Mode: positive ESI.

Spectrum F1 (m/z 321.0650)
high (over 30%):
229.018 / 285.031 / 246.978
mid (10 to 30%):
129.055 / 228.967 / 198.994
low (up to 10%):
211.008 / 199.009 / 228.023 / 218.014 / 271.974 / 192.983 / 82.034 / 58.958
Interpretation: Likely iron adduct ion: FeC15H18N2ONa+. This scan alone may not settle the call. RT = 2.2 min

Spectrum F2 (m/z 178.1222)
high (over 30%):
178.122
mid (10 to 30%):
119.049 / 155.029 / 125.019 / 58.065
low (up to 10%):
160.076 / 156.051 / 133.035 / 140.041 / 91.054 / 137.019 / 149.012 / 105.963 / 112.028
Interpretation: Ion formula probably C11H16NO+. RT = 2.2 min

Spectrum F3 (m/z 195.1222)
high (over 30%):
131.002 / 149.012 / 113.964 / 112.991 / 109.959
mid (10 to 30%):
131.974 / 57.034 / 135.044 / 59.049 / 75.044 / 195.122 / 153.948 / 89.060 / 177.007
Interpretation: Ion formula probably C8H19O5+. Some main peaks are unassigned, so the spectrum may be mixed. RT = 2.2 min

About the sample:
Organism: Ceratotherium simum
Acquired on: Q Exactive
Preparation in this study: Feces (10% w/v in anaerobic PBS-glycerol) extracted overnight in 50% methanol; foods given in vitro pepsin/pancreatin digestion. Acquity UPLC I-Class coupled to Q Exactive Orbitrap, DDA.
Method: LC-MS/MS, Q Exactive, DDA
Extract: 50% methanol
Material: feces
Dataset: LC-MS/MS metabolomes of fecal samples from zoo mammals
Keywords: Feces
Repository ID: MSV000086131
